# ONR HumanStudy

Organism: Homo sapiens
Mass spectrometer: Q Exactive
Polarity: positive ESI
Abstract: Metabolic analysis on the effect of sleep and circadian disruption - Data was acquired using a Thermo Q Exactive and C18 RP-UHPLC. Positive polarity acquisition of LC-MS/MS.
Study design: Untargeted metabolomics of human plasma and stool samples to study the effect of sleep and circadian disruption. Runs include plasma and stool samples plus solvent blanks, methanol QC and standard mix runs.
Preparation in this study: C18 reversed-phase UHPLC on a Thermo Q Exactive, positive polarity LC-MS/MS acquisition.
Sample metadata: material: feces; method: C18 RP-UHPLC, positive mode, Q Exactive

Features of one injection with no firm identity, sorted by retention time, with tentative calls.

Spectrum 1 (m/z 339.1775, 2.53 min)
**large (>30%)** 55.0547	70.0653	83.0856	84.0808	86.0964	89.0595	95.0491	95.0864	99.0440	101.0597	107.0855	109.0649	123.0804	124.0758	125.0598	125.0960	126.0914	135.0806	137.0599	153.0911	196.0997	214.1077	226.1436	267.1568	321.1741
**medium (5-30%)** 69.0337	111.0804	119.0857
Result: Small ions: 119.0857 C9H11+, 107.0855 C8H11+, 95.0864 C7H11+, 89.0595 C4H9O2+, 86.0964 C5H12N+, 84.0808 C5H10N+, 83.0856 C6H11+, 70.0653 C4H8N+, 69.0337 C4H5O+, 55.0547 C4H7+. Often a marker: 89.0595 (polyethylene glycol unit), 86.0964 (leucine or isoleucine immonium), 84.0808 (lysine or pipecolate immonium); isomers are possible.

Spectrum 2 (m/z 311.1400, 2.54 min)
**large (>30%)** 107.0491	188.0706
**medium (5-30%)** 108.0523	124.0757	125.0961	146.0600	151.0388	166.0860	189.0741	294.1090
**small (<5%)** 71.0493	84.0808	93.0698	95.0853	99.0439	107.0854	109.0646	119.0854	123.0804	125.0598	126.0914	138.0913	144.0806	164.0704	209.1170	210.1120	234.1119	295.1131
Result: Likely formula C18H18N2O3 ([M+H]+, ion C18H19N2O3+). Estimated probability 0.95.
Peaks:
188.0706: C11H10NO2+
166.0860: C9H12NO2+
151.0388: C8H7O3+
146.0600: C9H8NO+
125.0598: C7H9O2+
124.0757: C7H10NO+
107.0491: C7H7O+
Candidates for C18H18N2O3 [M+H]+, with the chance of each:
0.14 O=C(O)C(Cc1c[nH]c2ccccc12)NCc1ccc(O)cc1
0.86 none of these

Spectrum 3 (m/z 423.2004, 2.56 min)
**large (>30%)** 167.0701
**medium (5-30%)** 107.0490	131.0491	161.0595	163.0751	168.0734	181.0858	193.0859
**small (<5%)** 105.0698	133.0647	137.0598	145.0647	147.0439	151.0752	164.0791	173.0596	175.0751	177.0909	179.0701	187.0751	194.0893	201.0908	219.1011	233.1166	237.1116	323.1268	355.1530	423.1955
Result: Tentatively 5,5'-Dimethoxysecoisolariciresinol, COc1cc(CC(CO)C(CO)Cc2cc(OC)c(O)c(OC)c2)cc(OC)c1O (C22H30O8, [M+H]+). Estimated probability 0.56.
Peaks:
193.0859: C11H13O3+
181.0858: C10H13O3+
167.0701: C9H11O3+
163.0751: C10H11O2+
161.0595: C10H9O2+
131.0491: C9H7O+
107.0490: C7H7O+
Candidates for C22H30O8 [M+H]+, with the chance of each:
0.56 5,5'-Dimethoxysecoisolariciresinol, COc1cc(CC(CO)C(CO)Cc2cc(OC)c(O)c(OC)c2)cc(OC)c1O
0.04 COc1cc(CC(O)C(O)CC(O)CCc2cc(OC)c(O)c(OC)c2)ccc1O
0.40 none of these

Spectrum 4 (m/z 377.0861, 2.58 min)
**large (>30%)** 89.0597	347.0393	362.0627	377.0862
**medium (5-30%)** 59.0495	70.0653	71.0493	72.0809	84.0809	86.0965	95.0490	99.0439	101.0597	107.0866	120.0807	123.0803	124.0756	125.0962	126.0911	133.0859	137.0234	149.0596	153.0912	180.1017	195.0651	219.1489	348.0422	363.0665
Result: Formula candidates: C12H18N4O8P+ (score 0.09, explains 87%). Small ions: 120.0807 C8H10N+, 89.0597 C4H9O2+, 86.0965 C5H12N+, 84.0809 C5H10N+, 72.0809 C4H10N+, 70.0653 C4H8N+, 59.0495 C3H7O+. Often a marker: 120.0807 (phenylalanine immonium), 89.0597 (polyethylene glycol unit), 84.0809 (lysine or pipecolate immonium); isomers are possible.

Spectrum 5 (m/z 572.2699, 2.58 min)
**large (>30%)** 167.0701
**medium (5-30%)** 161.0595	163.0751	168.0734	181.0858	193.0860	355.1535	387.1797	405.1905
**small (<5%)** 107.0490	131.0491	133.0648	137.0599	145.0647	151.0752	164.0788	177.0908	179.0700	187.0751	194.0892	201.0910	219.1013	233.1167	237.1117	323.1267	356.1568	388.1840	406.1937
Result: [M+NH4]+ of C27H38O12; a weak lead is Ssioriside, COc1cc(CC(CO)C(COC2OCC(O)C(O)C2O)Cc2cc(OC)c(O)c(OC)c2)cc(OC)c1O or something close to it. Estimated probability 0.69.
Peaks:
405.1905: C22H29O7+
233.1167: C14H17O3+
193.0860: C11H13O3+
181.0858: C10H13O3+
179.0700: C10H11O3+
177.0908: C11H13O2+
167.0701: C9H11O3+
163.0751: C10H11O2+
161.0595: C10H9O2+
Candidates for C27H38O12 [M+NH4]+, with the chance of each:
0.69 Ssioriside, COc1cc(CC(CO)C(COC2OCC(O)C(O)C2O)Cc2cc(OC)c(O)c(OC)c2)cc(OC)c1O
0.31 none of these

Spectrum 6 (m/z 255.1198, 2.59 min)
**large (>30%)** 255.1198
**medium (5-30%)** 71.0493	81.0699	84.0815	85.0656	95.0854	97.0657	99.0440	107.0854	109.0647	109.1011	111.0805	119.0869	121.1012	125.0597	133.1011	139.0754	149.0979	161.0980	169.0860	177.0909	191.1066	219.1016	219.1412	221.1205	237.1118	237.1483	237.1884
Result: Small ions: 109.1011 C8H13+, 97.0657 C6H9O+, 95.0854 C7H11+, 85.0656 C5H9O+, 81.0699 C6H9+.

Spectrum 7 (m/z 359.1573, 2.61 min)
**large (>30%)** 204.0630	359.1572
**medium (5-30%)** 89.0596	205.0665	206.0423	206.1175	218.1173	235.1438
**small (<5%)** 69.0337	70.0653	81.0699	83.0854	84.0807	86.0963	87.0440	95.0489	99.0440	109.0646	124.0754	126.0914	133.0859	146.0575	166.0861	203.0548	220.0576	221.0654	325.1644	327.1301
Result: Best ion formula, uncertain: C17H24N2NaO5+. Estimated probability 0.53.
Peaks:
359.1572: C17H24N2NaO5+ (precursor)
327.1301: C16H20N2NaO4+
235.1438: C13H19N2O2+
218.1173: C13H16NO2+
206.1175: C12H16NO2+
206.0423: C8H9NNaO4+
204.0630: C9H11NNaO3+
166.0861: C9H12NO2+
146.0575: C7H9NNaO+
126.0914: C7H12NO+
99.0440: C5H7O2+
87.0440: C4H7O2+
86.0963: C5H12N+
83.0854: C6H11+
70.0653: C4H8N+
69.0337: C4H5O+

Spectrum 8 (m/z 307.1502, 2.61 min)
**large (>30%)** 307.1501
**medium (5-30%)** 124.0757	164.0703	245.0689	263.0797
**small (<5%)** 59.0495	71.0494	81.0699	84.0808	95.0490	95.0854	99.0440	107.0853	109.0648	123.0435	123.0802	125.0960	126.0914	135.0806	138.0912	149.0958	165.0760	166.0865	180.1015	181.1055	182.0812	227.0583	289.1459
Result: Small ions: 107.0853 C8H11+, 95.0854 C7H11+, 84.0808 C5H10N+, 81.0699 C6H9+, 71.0494 C4H7O+, 59.0495 C3H7O+.

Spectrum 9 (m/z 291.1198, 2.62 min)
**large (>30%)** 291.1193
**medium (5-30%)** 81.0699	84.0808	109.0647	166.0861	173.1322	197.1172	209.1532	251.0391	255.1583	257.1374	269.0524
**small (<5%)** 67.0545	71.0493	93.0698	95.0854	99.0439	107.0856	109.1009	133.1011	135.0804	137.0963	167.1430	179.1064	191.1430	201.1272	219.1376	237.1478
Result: Small ions: 137.0963 C9H13O+, 133.1011 C10H13+, 109.1009 C8H13+, 107.0856 C8H11+, 95.0854 C7H11+, 93.0698 C7H9+, 84.0808 C5H10N+, 81.0699 C6H9+, 67.0545 C5H7+. Often a marker: 84.0808 (lysine or pipecolate immonium); isomers are possible.

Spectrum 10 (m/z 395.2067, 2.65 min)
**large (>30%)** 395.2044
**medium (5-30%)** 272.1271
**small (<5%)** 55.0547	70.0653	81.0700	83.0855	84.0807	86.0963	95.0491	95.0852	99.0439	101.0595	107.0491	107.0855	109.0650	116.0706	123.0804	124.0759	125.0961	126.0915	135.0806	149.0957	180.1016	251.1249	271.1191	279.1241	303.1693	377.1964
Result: Formula candidates: C22H27N4O3+ (score 0.39, explains 100%). Small ions: 116.0706 C5H10NO2+, 109.0650 C7H9O+, 107.0855 C8H11+, 95.0852 C7H11+, 86.0963 C5H12N+, 84.0807 C5H10N+, 83.0855 C6H11+, 81.0700 C6H9+, 70.0653 C4H8N+, 55.0547 C4H7+. Often a marker: 84.0807 (lysine or pipecolate immonium); isomers are possible.

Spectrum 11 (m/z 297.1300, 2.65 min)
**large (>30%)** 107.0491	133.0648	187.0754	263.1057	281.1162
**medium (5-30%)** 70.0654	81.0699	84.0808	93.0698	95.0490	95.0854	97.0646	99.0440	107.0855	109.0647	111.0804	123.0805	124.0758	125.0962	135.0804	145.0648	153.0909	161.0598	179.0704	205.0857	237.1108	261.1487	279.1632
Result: Small ions: 107.0855 C8H11+, 95.0854 C7H11+, 93.0698 C7H9+, 84.0808 C5H10N+, 81.0699 C6H9+, 70.0654 C4H8N+. Often a marker: 84.0808 (lysine or pipecolate immonium); isomers are possible.

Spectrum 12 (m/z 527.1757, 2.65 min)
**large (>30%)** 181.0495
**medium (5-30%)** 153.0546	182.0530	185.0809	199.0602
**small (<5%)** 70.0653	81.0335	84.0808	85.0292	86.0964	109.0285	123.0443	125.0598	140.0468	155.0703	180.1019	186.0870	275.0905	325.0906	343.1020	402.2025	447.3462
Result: [M+H]+ of C24H30O13; a weak lead is COc1cc(C(=O)OCC2OC(Oc3cc(OC)c(OC)c(OC)c3)C(O)C(O)C2O)cc(OC)c1O or something close to it. Likely class: Tannins. Estimated probability 0.53.
Peaks:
325.0906: C15H17O8+
199.0602: C9H11O5+
185.0809: C9H13O4+
181.0495: C9H9O4+
155.0703: C8H11O3+
153.0546: C8H9O3+
Candidates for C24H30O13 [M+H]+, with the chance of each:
0.12 COc1cc(C(=O)OCC2OC(Oc3cc(OC)c(OC)c(OC)c3)C(O)C(O)C2O)cc(OC)c1O
0.04 COc1cc(OC)c(OC2OC(COC(=O)c3cc(OC)c(O)c(OC)c3)C(O)C(O)C2O)c(OC)c1 (in silico)
0.84 none of these

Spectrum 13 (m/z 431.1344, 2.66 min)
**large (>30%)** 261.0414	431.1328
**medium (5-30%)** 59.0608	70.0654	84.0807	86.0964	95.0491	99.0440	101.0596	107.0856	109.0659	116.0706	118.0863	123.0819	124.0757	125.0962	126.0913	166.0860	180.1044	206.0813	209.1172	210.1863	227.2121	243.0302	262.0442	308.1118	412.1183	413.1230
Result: Formula candidates: C23H19N4O5+ (score 0.39, explains 95%); C15H23N6O7S+ (score 0.19, explains 100%). Precursor loses H2O to 413.1230. Small ions: 118.0863 C5H12NO2+, 116.0706 C5H10NO2+, 107.0856 C8H11+, 86.0964 C5H12N+, 84.0807 C5H10N+, 70.0654 C4H8N+, 59.0608 C2H7N2+. Often a marker: 86.0964 (leucine or isoleucine immonium), 84.0807 (lysine or pipecolate immonium); isomers are possible.

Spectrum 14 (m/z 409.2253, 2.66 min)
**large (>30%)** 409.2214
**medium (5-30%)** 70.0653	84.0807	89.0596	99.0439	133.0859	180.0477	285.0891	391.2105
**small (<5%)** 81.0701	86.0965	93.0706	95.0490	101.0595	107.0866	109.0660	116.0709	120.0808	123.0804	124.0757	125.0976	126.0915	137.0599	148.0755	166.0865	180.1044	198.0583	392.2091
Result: Small ions: 120.0808 C8H10N+, 116.0709 C5H10NO2+, 93.0706 C7H9+, 89.0596 C4H9O2+, 86.0965 C5H12N+, 84.0807 C5H10N+, 81.0701 C6H9+, 70.0653 C4H8N+. Often a marker: 120.0808 (phenylalanine immonium), 89.0596 (polyethylene glycol unit), 86.0965 (leucine or isoleucine immonium); isomers are possible.

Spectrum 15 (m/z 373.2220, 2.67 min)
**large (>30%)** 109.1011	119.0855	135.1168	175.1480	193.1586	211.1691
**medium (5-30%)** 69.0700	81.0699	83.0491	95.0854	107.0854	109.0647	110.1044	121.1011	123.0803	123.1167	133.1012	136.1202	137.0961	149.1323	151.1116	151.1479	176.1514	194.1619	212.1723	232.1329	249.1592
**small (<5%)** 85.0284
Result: Likely formula C19H32O7 ([M+H]+, ion C19H33O7+). Estimated probability 0.98.
Peaks:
211.1691: C13H23O2+
193.1586: C13H21O+
175.1480: C13H19+
151.1479: C11H19+
151.1116: C10H15O+
149.1323: C11H17+
137.0961: C9H13O+
135.1168: C10H15+
133.1012: C10H13+
123.1167: C9H15+
121.1011: C9H13+
119.0855: C9H11+
109.1011: C8H13+
109.0647: C7H9O+
107.0854: C8H11+
95.0854: C7H11+
85.0284: C4H5O2+
83.0491: C5H7O+
81.0699: C6H9+
69.0700: C5H9+
Candidates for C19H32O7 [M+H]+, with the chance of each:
0.12 CC1=CC(=O)CC(C)(C)C1CCC(C)OC1OC(CO)C(O)C(O)C1O
0.88 none of these
